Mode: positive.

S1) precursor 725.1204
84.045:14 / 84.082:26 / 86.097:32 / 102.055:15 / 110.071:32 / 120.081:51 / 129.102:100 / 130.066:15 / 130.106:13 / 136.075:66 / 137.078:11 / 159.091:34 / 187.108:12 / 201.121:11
Small ions: 130.066 C9H8N+, 102.055 C4H8NO2+, 84.045 C4H6NO+. It comes off at 4.0 min.

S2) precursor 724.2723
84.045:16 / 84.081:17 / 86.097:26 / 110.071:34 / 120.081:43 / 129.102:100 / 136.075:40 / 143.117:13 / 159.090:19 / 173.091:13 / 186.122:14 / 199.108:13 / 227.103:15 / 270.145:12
Small ions: 173.091 C7H13N2O3+, 86.097 C5H12N+, 84.081 C5H10N+, 84.045 C4H6NO+. Possible markers: 86.097 (leucine or isoleucine immonium), 84.081 (lysine or pipecolate immonium), 84.045 (glutamate or glutamine fragment). It comes off at 4.1 min.

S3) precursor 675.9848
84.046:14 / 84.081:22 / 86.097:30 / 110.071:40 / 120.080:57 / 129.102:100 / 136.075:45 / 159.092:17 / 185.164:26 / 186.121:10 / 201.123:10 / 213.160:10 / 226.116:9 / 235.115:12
Small ions: 86.097 C5H12N+, 84.081 C5H10N+. Possible markers: 86.097 (leucine or isoleucine immonium), 84.081 (lysine or pipecolate immonium). It comes off at 4.0 min.

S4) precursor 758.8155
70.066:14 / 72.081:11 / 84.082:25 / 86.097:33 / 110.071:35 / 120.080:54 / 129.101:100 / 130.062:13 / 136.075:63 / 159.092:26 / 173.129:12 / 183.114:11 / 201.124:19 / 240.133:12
Small ions: 110.071 C5H8N3+, 86.097 C5H12N+, 72.081 C4H10N+, 70.066 C4H8N+. Possible markers: 110.071 (histidine immonium), 86.097 (leucine or isoleucine immonium). It comes off at 4.1 min.

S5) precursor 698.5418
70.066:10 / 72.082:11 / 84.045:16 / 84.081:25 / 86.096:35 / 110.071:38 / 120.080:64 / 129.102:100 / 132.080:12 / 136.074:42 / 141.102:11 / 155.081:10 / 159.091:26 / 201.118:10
Small ions: 86.096 C5H12N+, 84.081 C5H10N+, 72.082 C4H10N+, 70.066 C4H8N+. Possible markers: 86.096 (leucine or isoleucine immonium), 84.081 (lysine or pipecolate immonium). It comes off at 4.1 min.

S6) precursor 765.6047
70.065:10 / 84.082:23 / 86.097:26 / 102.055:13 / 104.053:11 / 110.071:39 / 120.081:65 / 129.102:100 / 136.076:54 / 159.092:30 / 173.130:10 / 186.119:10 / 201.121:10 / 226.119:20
Small ions: 102.055 C4H8NO2+, 70.065 C4H8N+. It comes off at 4.0 min.

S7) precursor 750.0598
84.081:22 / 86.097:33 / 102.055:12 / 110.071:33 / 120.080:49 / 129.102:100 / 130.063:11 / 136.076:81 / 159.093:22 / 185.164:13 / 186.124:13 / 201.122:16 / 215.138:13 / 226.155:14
Small ions: 102.055 C4H8NO2+, 86.097 C5H12N+, 84.081 C5H10N+. Possible markers: 86.097 (leucine or isoleucine immonium), 84.081 (lysine or pipecolate immonium). It comes off at 4.0 min.

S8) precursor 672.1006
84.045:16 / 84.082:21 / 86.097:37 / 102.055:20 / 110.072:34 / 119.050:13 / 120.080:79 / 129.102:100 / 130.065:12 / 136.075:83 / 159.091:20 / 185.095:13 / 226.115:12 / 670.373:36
Small ions: 130.065 C9H8N+, 102.055 C4H8NO2+, 86.097 C5H12N+, 84.045 C4H6NO+. Possible markers: 86.097 (leucine or isoleucine immonium), 84.045 (glutamate or glutamine fragment). It comes off at 4.1 min.

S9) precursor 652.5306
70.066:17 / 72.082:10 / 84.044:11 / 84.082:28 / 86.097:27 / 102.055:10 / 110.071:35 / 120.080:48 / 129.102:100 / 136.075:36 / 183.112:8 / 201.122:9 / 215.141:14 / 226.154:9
Small ions: 102.055 C4H8NO2+, 86.097 C5H12N+, 84.082 C5H10N+, 84.044 C4H6NO+, 70.066 C4H8N+. Possible markers: 86.097 (leucine or isoleucine immonium), 84.082 (lysine or pipecolate immonium), 70.066 (proline immonium). It comes off at 4.0 min.

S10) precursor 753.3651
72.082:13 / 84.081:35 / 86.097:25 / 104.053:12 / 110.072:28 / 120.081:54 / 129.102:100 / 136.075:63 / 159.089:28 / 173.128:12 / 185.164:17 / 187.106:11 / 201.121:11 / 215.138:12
Small ions: 86.097 C5H12N+, 84.081 C5H10N+, 72.082 C4H10N+. Possible markers: 86.097 (leucine or isoleucine immonium), 84.081 (lysine or pipecolate immonium). It comes off at 4.0 min.

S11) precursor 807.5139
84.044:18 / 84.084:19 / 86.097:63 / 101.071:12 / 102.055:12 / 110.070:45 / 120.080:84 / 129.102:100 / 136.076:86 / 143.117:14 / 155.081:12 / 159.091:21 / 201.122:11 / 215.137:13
Small ions: 110.070 C5H8N3+, 102.055 C4H8NO2+, 101.071 C4H9N2O+, 86.097 C5H12N+, 84.044 C4H6NO+. Possible markers: 110.070 (histidine immonium), 86.097 (leucine or isoleucine immonium), 84.044 (glutamate or glutamine fragment). It comes off at 4.1 min.

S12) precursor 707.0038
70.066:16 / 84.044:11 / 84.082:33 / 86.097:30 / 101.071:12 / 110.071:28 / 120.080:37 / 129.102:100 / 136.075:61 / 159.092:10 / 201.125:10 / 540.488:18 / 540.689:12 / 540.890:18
Small ions: 101.071 C4H9N2O+, 86.097 C5H12N+, 84.044 C4H6NO+, 70.066 C4H8N+. Possible markers: 86.097 (leucine or isoleucine immonium), 70.066 (proline immonium). It comes off at 4.2 min.

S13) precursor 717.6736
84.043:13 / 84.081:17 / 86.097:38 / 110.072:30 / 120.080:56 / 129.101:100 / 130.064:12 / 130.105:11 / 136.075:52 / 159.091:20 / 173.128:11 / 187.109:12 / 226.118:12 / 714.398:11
Small ions: 86.097 C5H12N+, 84.081 C5H10N+. Possible markers: 86.097 (leucine or isoleucine immonium), 84.081 (lysine or pipecolate immonium). It comes off at 4.1 min.

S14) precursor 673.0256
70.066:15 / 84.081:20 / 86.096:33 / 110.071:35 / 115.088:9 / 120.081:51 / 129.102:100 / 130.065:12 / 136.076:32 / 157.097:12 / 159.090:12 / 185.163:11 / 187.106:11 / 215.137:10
Small ions: 130.065 C9H8N+, 86.096 C5H12N+, 84.081 C5H10N+, 70.066 C4H8N+. Possible markers: 86.096 (leucine or isoleucine immonium), 84.081 (lysine or pipecolate immonium). It comes off at 4.0 min.

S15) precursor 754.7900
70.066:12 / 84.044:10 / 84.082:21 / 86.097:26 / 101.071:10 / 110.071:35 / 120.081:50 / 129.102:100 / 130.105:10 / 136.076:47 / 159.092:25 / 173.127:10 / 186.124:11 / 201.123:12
Small ions: 101.071 C4H9N2O+, 86.097 C5H12N+, 84.044 C4H6NO+, 70.066 C4H8N+. Possible markers: 86.097 (leucine or isoleucine immonium). It comes off at 4.2 min.

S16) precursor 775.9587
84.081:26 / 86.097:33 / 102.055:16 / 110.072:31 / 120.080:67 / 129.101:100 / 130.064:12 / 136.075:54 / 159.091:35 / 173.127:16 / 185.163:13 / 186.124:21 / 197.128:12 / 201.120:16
Small ions: 102.055 C4H8NO2+, 86.097 C5H12N+, 84.081 C5H10N+. Possible markers: 86.097 (leucine or isoleucine immonium), 84.081 (lysine or pipecolate immonium). It comes off at 4.0 min.

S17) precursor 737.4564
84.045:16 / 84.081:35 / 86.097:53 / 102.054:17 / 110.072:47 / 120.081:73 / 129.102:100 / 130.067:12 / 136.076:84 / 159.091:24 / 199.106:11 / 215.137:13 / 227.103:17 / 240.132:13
Small ions: 102.054 C4H8NO2+, 86.097 C5H12N+, 84.081 C5H10N+, 84.045 C4H6NO+. Possible markers: 86.097 (leucine or isoleucine immonium), 84.081 (lysine or pipecolate immonium), 84.045 (glutamate or glutamine fragment). It comes off at 4.1 min.

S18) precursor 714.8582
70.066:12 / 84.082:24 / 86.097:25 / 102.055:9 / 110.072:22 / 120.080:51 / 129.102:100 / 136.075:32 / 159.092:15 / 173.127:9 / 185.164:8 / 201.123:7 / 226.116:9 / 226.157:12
Small ions: 102.055 C4H8NO2+, 86.097 C5H12N+. Possible markers: 86.097 (leucine or isoleucine immonium). It comes off at 4.1 min.

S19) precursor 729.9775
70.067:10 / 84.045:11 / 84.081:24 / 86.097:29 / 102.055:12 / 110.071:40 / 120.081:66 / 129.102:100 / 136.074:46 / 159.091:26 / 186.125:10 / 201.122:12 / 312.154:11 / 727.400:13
Small ions: 102.055 C4H8NO2+, 86.097 C5H12N+, 84.081 C5H10N+, 84.045 C4H6NO+. Possible markers: 86.097 (leucine or isoleucine immonium), 84.081 (lysine or pipecolate immonium). It comes off at 4.1 min.

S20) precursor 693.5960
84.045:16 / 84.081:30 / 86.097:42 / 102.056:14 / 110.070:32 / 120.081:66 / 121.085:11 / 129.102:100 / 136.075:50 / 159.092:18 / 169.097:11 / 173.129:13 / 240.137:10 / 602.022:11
Small ions: 86.097 C5H12N+, 84.081 C5H10N+, 84.045 C4H6NO+. Possible markers: 86.097 (leucine or isoleucine immonium), 84.081 (lysine or pipecolate immonium), 84.045 (glutamate or glutamine fragment). It comes off at 4.0 min.

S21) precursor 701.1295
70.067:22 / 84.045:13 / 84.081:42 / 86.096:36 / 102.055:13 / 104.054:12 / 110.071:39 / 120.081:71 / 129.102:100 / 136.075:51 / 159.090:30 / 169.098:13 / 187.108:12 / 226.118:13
Small ions: 102.055 C4H8NO2+, 86.096 C5H12N+, 84.081 C5H10N+, 84.045 C4H6NO+. Possible markers: 86.096 (leucine or isoleucine immonium), 84.081 (lysine or pipecolate immonium). It comes off at 4.2 min.

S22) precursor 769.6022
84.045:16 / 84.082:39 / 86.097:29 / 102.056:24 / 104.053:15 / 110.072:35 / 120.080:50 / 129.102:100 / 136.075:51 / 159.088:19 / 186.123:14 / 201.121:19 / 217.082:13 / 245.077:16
Small ions: 102.056 C4H8NO2+, 86.097 C5H12N+, 84.045 C4H6NO+. Possible markers: 86.097 (leucine or isoleucine immonium), 84.045 (glutamate or glutamine fragment). It comes off at 4.0 min.

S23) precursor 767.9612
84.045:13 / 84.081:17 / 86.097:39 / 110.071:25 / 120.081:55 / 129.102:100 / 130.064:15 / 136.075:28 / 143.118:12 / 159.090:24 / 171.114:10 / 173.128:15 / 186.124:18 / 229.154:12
Small ions: 130.064 C9H8N+, 110.071 C5H8N3+, 86.097 C5H12N+, 84.081 C5H10N+, 84.045 C4H6NO+. Possible markers: 110.071 (histidine immonium), 86.097 (leucine or isoleucine immonium), 84.081 (lysine or pipecolate immonium). It comes off at 4.2 min.

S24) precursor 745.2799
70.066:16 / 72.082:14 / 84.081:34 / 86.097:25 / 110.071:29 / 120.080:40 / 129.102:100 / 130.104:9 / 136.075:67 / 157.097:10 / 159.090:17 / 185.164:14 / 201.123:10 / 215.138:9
Small ions: 86.097 C5H12N+, 84.081 C5H10N+, 72.082 C4H10N+, 70.066 C4H8N+. Possible markers: 86.097 (leucine or isoleucine immonium), 84.081 (lysine or pipecolate immonium), 70.066 (proline immonium). It comes off at 4.0 min.

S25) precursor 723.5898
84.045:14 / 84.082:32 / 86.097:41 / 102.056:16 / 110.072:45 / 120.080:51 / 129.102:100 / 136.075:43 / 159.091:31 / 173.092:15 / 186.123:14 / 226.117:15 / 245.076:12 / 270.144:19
Small ions: 102.056 C4H8NO2+, 86.097 C5H12N+, 84.045 C4H6NO+. Possible markers: 86.097 (leucine or isoleucine immonium). It comes off at 4.1 min.

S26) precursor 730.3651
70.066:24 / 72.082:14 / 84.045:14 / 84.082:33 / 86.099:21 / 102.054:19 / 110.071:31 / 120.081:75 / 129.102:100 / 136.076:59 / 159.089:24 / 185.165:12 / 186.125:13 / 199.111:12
Small ions: 102.054 C4H8NO2+, 84.082 C5H10N+, 84.045 C4H6NO+, 70.066 C4H8N+. Possible markers: 84.082 (lysine or pipecolate immonium), 70.066 (proline immonium). It comes off at 4.0 min.

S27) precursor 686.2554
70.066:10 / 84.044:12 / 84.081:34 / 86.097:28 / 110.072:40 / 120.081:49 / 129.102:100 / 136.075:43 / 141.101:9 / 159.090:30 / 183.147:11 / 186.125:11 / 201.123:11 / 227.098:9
Small ions: 86.097 C5H12N+, 84.081 C5H10N+, 84.044 C4H6NO+, 70.066 C4H8N+. Possible markers: 86.097 (leucine or isoleucine immonium), 84.081 (lysine or pipecolate immonium). It comes off at 4.2 min.

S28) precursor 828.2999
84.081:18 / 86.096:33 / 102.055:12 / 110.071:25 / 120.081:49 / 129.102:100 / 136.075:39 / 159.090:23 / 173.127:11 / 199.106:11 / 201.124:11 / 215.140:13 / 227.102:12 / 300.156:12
Small ions: 102.055 C4H8NO2+, 86.096 C5H12N+, 84.081 C5H10N+. Possible markers: 86.096 (leucine or isoleucine immonium), 84.081 (lysine or pipecolate immonium). It comes off at 4.1 min.

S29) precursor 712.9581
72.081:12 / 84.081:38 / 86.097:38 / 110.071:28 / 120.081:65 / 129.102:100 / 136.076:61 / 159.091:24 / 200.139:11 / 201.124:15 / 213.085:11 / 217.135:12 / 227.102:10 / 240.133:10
Small ions: 86.097 C5H12N+, 84.081 C5H10N+, 72.081 C4H10N+. Possible markers: 86.097 (leucine or isoleucine immonium), 84.081 (lysine or pipecolate immonium). It comes off at 4.1 min.

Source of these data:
Species: Homo sapiens
Instrument: impact
Run details: material: intestinal biopsy; clinical group: inflammatory bowel disease
